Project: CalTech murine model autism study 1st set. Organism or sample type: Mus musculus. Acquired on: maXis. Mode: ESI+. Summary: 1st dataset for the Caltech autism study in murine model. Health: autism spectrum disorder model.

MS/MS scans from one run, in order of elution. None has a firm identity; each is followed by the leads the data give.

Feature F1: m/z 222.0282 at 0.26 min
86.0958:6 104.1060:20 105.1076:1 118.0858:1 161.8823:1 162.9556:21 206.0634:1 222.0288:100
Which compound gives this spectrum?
Likely Phosphocholine, C[N+](C)(C)CCOP(=O)([O-])O (C5H14NO4P, [M+K]+). Likely class: Organic phosphoric acids and derivatives.
Structure candidates for C5H14NO4P [M+K]+, most likely first: Phosphocholine, C[N+](C)(C)CCOP(=O)([O-])O (79%) | not listed (21%)
Peaks: 222.0288: C5H14KNO4P+ (precursor) | 162.9556: C2H5KO4P+ (C3H9N lost) | 104.1060: C5H14NO+ choline | 86.0958: C5H12N+

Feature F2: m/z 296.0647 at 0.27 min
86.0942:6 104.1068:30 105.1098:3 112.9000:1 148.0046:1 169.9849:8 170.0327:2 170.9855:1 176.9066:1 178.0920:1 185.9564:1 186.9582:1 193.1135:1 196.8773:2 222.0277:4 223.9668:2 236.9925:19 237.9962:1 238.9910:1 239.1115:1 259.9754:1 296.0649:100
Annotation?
Likely Glycero-3-phosphocholine, C[N+](C)(C)CCOP(=O)([O-])OCC(O)CO (C8H20NO6P, [M+K]+). Likely class: Glycerophospholipids.
Structure candidates for C8H20NO6P [M+K]+, most likely first: Glycero-3-phosphocholine, C[N+](C)(C)CCOP(=O)([O-])OCC(O)CO (88%) | not listed (12%)
Peaks: 296.0649: C8H20KNO6P+ (precursor) | 236.9925: C5H11KO6P+ (*CCOP(=O)([O-])OCC(O)CO) | 222.0277: C5H14KNO4P+ (C3H6O2 lost) | 104.1068: C5H14NO+ choline

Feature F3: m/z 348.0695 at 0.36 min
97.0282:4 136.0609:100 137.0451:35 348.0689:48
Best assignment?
Likely adenosine 5'-monophosphate, Nc1ncnc2c1ncn2C1OC(COP(=O)(O)O)C(O)C1O (C10H14N5O7P, [M+H]+). Likely class: Purine nucleotides.
Structure candidates for C10H14N5O7P [M+H]+, most likely first: adenosine 5'-monophosphate, Nc1ncnc2c1ncn2C1OC(COP(=O)(O)O)C(O)C1O (81%) | 3'-AMP, Nc1ncnc2c1ncn2C1OC(CO)C(OP(=O)(O)O)C1O (3%) | not listed (16%)
Peaks: 348.0689: C10H15N5O7P+ (precursor) | 137.0451: C5H5N4O+ | 136.0609: C5H6N5+ protonated adenine | 97.0282: C5H5O2+

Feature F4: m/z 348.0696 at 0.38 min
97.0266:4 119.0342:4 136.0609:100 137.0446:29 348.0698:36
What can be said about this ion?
Likely adenosine 5'-monophosphate, Nc1ncnc2c1ncn2C1OC(COP(=O)(O)O)C(O)C1O (C10H14N5O7P, [M+H]+). Likely class: Purine nucleotides.
Structure candidates for C10H14N5O7P [M+H]+, most likely first: adenosine 5'-monophosphate, Nc1ncnc2c1ncn2C1OC(COP(=O)(O)O)C(O)C1O (81%) | 3'-AMP, Nc1ncnc2c1ncn2C1OC(CO)C(OP(=O)(O)O)C1O (3%) | not listed (16%)
Peaks: 348.0698: C10H15N5O7P+ (precursor) | 136.0609: C5H6N5+ protonated adenine

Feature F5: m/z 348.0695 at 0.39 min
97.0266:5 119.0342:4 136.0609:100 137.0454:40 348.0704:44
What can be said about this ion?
Likely adenosine 5'-monophosphate, Nc1ncnc2c1ncn2C1OC(COP(=O)(O)O)C(O)C1O (C10H14N5O7P, [M+H]+). Likely class: Purine nucleotides.
Structure candidates for C10H14N5O7P [M+H]+, most likely first: adenosine 5'-monophosphate, Nc1ncnc2c1ncn2C1OC(COP(=O)(O)O)C(O)C1O (81%) | 3'-AMP, Nc1ncnc2c1ncn2C1OC(CO)C(OP(=O)(O)O)C1O (3%) | not listed (16%)
Peaks: 348.0704: C10H15N5O7P+ (precursor) | 137.0454: C5H5N4O+ | 136.0609: C5H6N5+ protonated adenine

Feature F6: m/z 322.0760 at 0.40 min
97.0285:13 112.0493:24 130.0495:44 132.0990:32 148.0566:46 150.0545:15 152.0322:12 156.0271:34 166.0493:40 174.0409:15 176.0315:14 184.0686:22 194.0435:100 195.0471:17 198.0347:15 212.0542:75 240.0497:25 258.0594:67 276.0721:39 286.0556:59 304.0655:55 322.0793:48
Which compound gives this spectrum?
C11H16NO10+; most likely C11H15NO10 as [M+H]+. No structure assigned. Likely class: Carboxylic acids and derivatives. This scan alone may not settle the call.
Structure candidates for C11H15NO10 [M+H]+, most likely first: O=C(O)CCC(NC(=O)CC(O)(CC(=O)O)C(=O)O)C(=O)O (10%) | O=C(O)CCC(NC(=O)C(O)(CC(=O)O)CC(=O)O)C(=O)O (5%) | O=C(O)CCC(NC(C(=O)O)C(CC(=O)O)C(=O)O)C(=O)O (in silico) (3%) | not listed (82%)
Peaks: 304.0655: C11H14NO9+ (H2O lost) | 286.0556: C11H12NO8+ (2 H2O lost) | 258.0594: C10H12NO7+ (CH2O2 + H2O lost) | 240.0497: C10H10NO6+ (CH6O4 lost) | 212.0542: C9H10NO5+ | 194.0435: C9H8NO4+ | 166.0493: C8H8NO3+ | 150.0545: C8H8NO2+ | 130.0495: C5H8NO3+ | 97.0285: C5H5O2+

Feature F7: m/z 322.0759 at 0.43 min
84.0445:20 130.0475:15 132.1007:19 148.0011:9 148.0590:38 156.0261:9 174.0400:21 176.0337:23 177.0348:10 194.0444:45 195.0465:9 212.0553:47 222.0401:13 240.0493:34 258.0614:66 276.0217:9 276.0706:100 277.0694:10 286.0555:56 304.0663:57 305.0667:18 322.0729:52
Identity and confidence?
Losses from the precursor: 2 H2O to 286.0555, CH2O2 to 276.0706. Fragments with one fitting formula: 84.0445 C4H6NO+. Commonly read as 84.0445 (glutamate or glutamine fragment), though other structures fit. Tentative formulas, best first: C12H20NO5S2+, score 0.12.

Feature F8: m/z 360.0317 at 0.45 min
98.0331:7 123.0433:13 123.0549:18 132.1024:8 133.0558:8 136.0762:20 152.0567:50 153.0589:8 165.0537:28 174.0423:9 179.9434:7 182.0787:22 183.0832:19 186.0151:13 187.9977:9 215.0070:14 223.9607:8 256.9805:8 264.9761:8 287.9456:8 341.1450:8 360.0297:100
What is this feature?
Ion formula probably C11H15KNO10+. This ion alone may not settle the call.
